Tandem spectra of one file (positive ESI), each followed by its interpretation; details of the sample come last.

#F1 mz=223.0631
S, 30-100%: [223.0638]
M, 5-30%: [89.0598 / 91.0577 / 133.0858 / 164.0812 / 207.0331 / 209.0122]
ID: Reads as siloxane background ion. This scan alone may not settle the call. Retention 11.5 min.

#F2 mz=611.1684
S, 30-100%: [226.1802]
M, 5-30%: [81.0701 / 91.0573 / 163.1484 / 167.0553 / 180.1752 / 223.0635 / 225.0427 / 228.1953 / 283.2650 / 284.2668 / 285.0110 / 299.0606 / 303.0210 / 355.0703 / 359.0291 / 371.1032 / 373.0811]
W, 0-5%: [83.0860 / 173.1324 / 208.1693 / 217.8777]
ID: Reads as siloxane background ion. This scan alone may not settle the call. Retention 11.5 min.

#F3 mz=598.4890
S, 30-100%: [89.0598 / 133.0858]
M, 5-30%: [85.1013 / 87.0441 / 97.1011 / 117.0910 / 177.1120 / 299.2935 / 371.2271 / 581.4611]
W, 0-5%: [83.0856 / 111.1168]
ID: Tentatively CCCCCCCCCCCCCCCOCCOCCOCCOCCOCCOCCOCCOCCO or a related isomer (C31H64O9, [M+NH4]+). Likely class: Organooxygen compounds. Retention 11.6 min.
Assigned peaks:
83.0856 C6H11+
85.1013 C6H13+
87.0441 C4H7O2+
97.1011 C7H13+
111.1168 C8H15+
117.0910 C6H13O2+
299.2935 C19H39O2+
371.2271 C16H35O9+
581.4611 C31H65O9+ loss of NH3
Possible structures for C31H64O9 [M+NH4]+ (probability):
0.68 CCCCCCCCCCCCCCCOCCOCCOCCOCCOCCOCCOCCOCCO
0.32 none of these

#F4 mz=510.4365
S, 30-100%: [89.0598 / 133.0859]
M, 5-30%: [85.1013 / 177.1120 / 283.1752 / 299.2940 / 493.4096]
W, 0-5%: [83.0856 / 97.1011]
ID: Tentatively CCCCCCCCCCCCCCCOCCOCCOCCOCCOCCOCCO or a related isomer (C27H56O7, [M+NH4]+). Likely class: Organooxygen compounds. Retention 11.6 min.
Assigned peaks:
83.0856 C6H11+
85.1013 C6H13+
97.1011 C7H13+
283.1752 C12H27O7+
493.4096 C27H57O7+ loss of NH3
Possible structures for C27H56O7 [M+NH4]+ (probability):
0.51 CCCCCCCCCCCCCCCOCCOCCOCCOCCOCCOCCO
0.49 none of these

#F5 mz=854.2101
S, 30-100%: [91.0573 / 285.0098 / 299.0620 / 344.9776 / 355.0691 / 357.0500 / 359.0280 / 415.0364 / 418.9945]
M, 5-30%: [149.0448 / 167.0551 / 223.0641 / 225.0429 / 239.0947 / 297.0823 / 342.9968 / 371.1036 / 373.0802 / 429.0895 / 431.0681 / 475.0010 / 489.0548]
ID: Reads as siloxane background ion. Retention 11.6 min.

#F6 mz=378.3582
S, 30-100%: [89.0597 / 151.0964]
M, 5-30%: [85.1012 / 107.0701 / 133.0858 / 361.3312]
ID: Tentatively 2-[2-(2-pentadecoxyethoxy)ethoxy]ethanol, CCCCCCCCCCCCCCCOCCOCCOCCO or a related isomer (C21H44O4, [M+NH4]+). Likely class: Organooxygen compounds. Retention 11.6 min.
Assigned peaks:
85.1012 C6H13+
107.0701 C4H11O3+
151.0964 C6H15O4+
361.3312 C21H45O4+ loss of NH3
Possible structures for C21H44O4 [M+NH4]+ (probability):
0.66 2-[2-(2-pentadecoxyethoxy)ethoxy]ethanol, CCCCCCCCCCCCCCCOCCOCCOCCO
0.34 none of these

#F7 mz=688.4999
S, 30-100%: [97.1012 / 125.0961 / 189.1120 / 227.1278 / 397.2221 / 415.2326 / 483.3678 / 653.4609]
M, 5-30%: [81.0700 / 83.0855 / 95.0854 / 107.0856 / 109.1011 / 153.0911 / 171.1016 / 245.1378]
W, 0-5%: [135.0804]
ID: Best ion formula, uncertain: C37H70NO10+. Retention 11.7 min.
Assigned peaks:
81.0700 C6H9+
83.0855 C6H11+
95.0854 C7H11+
97.1012 C7H13+
107.0856 C8H11+
109.1011 C8H13+
125.0961 C8H13O+
135.0804 C9H11O+
153.0911 C9H13O2+
171.1016 C9H15O3+
189.1120 C9H17O4+
227.1278 C12H19O4+
245.1378 C12H21O5+
415.2326 C21H35O8+
483.3678 C28H51O6+
653.4609 C37H65O9+ loss of H2O + NH3

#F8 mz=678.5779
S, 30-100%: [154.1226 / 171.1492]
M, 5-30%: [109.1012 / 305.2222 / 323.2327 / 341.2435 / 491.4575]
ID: Low-mass fragments fit 171.1492 C9H19N2O+, 154.1226 C9H16NO+, 109.1012 C8H13+. Candidate ion formulas, none certain: C40H76N3O5+ (98% of fragment height). Retention 11.7 min.

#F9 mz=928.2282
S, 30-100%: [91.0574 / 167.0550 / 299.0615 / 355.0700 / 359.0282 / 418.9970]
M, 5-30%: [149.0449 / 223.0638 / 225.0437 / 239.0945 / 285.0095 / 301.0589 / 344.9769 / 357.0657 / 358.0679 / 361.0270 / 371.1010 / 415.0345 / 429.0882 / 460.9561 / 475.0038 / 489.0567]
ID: Reads as siloxane background ion. Retention 11.8 min.

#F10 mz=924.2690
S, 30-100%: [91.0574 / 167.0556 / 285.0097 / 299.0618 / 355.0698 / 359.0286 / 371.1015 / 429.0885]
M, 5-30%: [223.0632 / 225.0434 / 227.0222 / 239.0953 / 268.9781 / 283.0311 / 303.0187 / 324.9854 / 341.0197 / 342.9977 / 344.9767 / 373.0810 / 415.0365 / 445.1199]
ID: Reads as siloxane background ion. Retention 11.9 min.

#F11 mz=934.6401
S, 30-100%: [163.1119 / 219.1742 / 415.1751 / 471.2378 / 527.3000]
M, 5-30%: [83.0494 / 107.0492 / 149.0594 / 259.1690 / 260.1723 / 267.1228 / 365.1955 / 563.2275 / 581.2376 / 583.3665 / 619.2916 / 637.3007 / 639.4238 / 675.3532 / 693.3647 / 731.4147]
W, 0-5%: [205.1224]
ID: Likely CC(C)(C)c1cc(CCC(=O)OCC(CO)(COC(=O)CCc2cc(C(C)(C)C)c(O)c(C(C)(C)C)c2)COC(=O)CCc2cc(C(C)(C)C)c(O)c(C(C)(C)C)c2)cc(C(C)(C)C)c1O (C56H84O10, [M+NH4]+). Retention 11.9 min.
Assigned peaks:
83.0494 C5H7O+
107.0492 C7H7O+ hydroxybenzyl
149.0594 C9H9O2+
163.1119 C11H15O+
205.1224 C13H17O2+
219.1742 C15H23O+ from *Cc1cc(C(C)(C)C)c(O)c(C(C)(C)C)c1
259.1690 C17H23O2+
267.1228 C14H19O5+
365.1955 C20H29O6+
415.1751 C23H27O7+
471.2378 C27H35O7+
527.3000 C31H43O7+
581.2376 C32H37O10+
583.3665 C38H49NO4+•
637.3007 C36H45O10+
639.4238 C39H59O7+
693.3647 C40H53O10+
Possible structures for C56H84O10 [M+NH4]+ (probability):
0.74 CC(C)(C)c1cc(CCC(=O)OCC(CO)(COC(=O)CCc2cc(C(C)(C)C)c(O)c(C(C)(C)C)c2)COC(=O)CCc2cc(C(C)(C)C)c(O)c(C(C)(C)C)c2)cc(C(C)(C)C)c1O
0.26 none of these

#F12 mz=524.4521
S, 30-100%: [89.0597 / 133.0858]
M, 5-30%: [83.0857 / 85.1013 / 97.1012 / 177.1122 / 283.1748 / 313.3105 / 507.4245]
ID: Tentatively CCCCCCCCCCCCCCCCOCCOCCOCCOCCOCCOCCO or a related isomer (C28H58O7, [M+NH4]+). Likely class: Organooxygen compounds. Retention 11.9 min.
Assigned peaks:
83.0857 C6H11+
85.1013 C6H13+
97.1012 C7H13+
283.1748 C12H27O7+
507.4245 C28H59O7+ loss of NH3
Possible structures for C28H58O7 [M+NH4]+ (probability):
0.57 CCCCCCCCCCCCCCCCOCCOCCOCCOCCOCCOCCO
0.43 none of these

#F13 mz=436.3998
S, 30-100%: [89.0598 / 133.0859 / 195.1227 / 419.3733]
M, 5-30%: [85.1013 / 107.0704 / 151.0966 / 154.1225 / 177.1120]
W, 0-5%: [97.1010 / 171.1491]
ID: Likely 2-[2-[2-(2-hexadecoxyethoxy)ethoxy]ethoxy]ethanol, CCCCCCCCCCCCCCCCOCCOCCOCCOCCO or a close isomer (C24H50O5, [M+NH4]+). Likely class: Organooxygen compounds. Retention 11.9 min.
Assigned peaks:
85.1013 C6H13+
97.1010 C7H13+
107.0704 C4H11O3+
151.0966 C6H15O4+
154.1225 C9H16NO+
195.1227 C8H19O5+
419.3733 C24H51O5+ loss of NH3
Possible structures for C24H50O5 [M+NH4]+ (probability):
0.72 2-[2-[2-(2-hexadecoxyethoxy)ethoxy]ethoxy]ethanol, CCCCCCCCCCCCCCCCOCCOCCOCCOCCO
0.28 none of these

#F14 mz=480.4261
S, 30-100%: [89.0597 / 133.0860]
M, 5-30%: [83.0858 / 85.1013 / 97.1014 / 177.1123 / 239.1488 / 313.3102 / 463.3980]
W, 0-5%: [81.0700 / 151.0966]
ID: Tentatively 2-[2-[2-[2-(2-hexadecoxyethoxy)ethoxy]ethoxy]ethoxy]ethanol, CCCCCCCCCCCCCCCCOCCOCCOCCOCCOCCO or a related isomer (C26H54O6, [M+NH4]+). Likely class: Organooxygen compounds. Retention 11.9 min.
Assigned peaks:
81.0700 C6H9+
83.0858 C6H11+
85.1013 C6H13+
97.1014 C7H13+
151.0966 C6H15O4+
239.1488 C10H23O6+
463.3980 C26H55O6+ loss of NH3
Possible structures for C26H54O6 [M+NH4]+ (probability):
0.68 2-[2-[2-[2-(2-hexadecoxyethoxy)ethoxy]ethoxy]ethoxy]ethanol, CCCCCCCCCCCCCCCCOCCOCCOCCOCCOCCO
0.32 none of these

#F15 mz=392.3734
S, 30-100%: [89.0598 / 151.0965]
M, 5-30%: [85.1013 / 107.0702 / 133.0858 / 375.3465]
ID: Likely 2-[2-(2-hexadecoxyethoxy)ethoxy]ethanol, CCCCCCCCCCCCCCCCOCCOCCOCCO or a close isomer (C22H46O4, [M+NH4]+). Likely class: Organooxygen compounds. Retention 11.9 min.
Assigned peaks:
85.1013 C6H13+
107.0702 C4H11O3+
151.0965 C6H15O4+
375.3465 C22H47O4+ loss of NH3
Possible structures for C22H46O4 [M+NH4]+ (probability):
0.71 2-[2-(2-hexadecoxyethoxy)ethoxy]ethanol, CCCCCCCCCCCCCCCCOCCOCCOCCO
0.29 none of these

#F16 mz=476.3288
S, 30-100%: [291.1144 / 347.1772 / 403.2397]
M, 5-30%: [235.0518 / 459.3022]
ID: [M+NH4]+ of C28H43O3P; best candidate, uncertain: bis(2,4-ditert-butylphenyl) hydrogen phosphite, CC(C)(C)c1ccc(OP(O)Oc2ccc(C(C)(C)C)cc2C(C)(C)C)c(C(C)(C)C)c1. Likely class: Benzene and substituted derivatives. Retention 12.0 min.
Assigned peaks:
235.0518 C12H12O3P+
291.1144 C16H20O3P+
347.1772 C20H28O3P+
403.2397 C24H36O3P+ loss of C4H11N
459.3022 C28H44O3P+ loss of NH3
Possible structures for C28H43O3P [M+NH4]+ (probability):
0.57 bis(2,4-ditert-butylphenyl) hydrogen phosphite, CC(C)(C)c1ccc(OP(O)Oc2ccc(C(C)(C)C)cc2C(C)(C)C)c(C(C)(C)C)c1
0.43 none of these

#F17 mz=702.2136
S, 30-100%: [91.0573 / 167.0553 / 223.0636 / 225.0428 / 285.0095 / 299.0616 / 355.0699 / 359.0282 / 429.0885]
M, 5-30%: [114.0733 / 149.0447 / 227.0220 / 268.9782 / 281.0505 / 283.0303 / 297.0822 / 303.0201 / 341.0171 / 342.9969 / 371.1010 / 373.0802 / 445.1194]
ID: Reads as siloxane background ion. Retention 12.0 min.

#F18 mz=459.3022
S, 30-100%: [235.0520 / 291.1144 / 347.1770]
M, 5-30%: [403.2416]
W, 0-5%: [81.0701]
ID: Best ion formula, uncertain: C28H44O3P+. Likely class: Benzene and substituted derivatives. Retention 12.0 min.
Assigned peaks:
81.0701 C6H9+
235.0520 C12H12O3P+
291.1144 C16H20O3P+
347.1770 C20H28O3P+
Possible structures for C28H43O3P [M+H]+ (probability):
0.45 bis(2,4-ditert-butylphenyl) hydrogen phosphite, CC(C)(C)c1ccc(OP(O)Oc2ccc(C(C)(C)C)cc2C(C)(C)C)c(C(C)(C)C)c1
0.55 none of these

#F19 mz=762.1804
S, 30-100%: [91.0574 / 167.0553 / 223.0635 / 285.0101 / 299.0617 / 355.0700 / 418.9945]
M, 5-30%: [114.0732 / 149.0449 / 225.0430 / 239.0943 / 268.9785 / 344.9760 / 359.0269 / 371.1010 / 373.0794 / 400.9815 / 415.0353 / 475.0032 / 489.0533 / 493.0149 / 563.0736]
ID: Reads as siloxane background ion. Retention 12.1 min.

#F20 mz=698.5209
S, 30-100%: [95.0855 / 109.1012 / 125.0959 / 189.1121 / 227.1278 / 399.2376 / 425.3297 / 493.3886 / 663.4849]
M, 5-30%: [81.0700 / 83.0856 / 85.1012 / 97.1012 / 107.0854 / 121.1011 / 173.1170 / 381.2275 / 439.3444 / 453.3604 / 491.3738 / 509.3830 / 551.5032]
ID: Best ion formula, uncertain: C39H72NO9+. Retention 12.1 min.
Assigned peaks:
81.0700 C6H9+
83.0856 C6H11+
85.1012 C6H13+
95.0855 C7H11+
97.1012 C7H13+
107.0854 C8H11+
109.1012 C8H13+
121.1011 C9H13+
125.0959 C8H13O+
173.1170 C9H17O3+
189.1121 C9H17O4+
227.1278 C12H19O4+
381.2275 C21H33O6+
399.2376 C21H35O7+
491.3738 C30H51O5+
493.3886 C30H53O5+
509.3830 C30H53O6+
551.5032 C35H67O4+
663.4849 C39H67O8+ loss of H2O + NH3

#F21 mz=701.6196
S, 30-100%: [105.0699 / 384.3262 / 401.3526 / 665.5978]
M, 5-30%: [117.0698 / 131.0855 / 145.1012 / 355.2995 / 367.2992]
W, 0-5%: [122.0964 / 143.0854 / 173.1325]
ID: Tentatively CCCCCCC(O)CCCCCCCCCCC(=O)NCc1cccc(CNC(=O)CCCCCCCCCCC(O)CCCCCC)c1 or a related isomer (C44H80N2O4, [M+H]+). Likely class: Fatty Acyls. Retention 12.2 min.
Assigned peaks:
105.0699 C8H9+
117.0698 C9H9+
122.0964 C8H12N+
131.0855 C10H11+
143.0854 C11H11+
145.1012 C11H13+
173.1325 C13H17+
355.2995 C25H39O+
367.2992 C26H39O+
384.3262 C26H42NO+
401.3526 C26H45N2O+
665.5978 C44H77N2O2+ loss of 2 H2O
Possible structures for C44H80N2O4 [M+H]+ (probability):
0.53 CCCCCCC(O)CCCCCCCCCCC(=O)NCc1cccc(CNC(=O)CCCCCCCCCCC(O)CCCCCC)c1
0.47 none of these

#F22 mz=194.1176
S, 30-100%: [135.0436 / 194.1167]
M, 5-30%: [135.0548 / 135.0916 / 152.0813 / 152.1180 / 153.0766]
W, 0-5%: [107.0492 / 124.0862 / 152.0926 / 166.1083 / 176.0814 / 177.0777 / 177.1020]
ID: Best ion formula, uncertain: C11H16NO2+. Retention 12.3 min.

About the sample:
Acquired on: Q Exactive
Study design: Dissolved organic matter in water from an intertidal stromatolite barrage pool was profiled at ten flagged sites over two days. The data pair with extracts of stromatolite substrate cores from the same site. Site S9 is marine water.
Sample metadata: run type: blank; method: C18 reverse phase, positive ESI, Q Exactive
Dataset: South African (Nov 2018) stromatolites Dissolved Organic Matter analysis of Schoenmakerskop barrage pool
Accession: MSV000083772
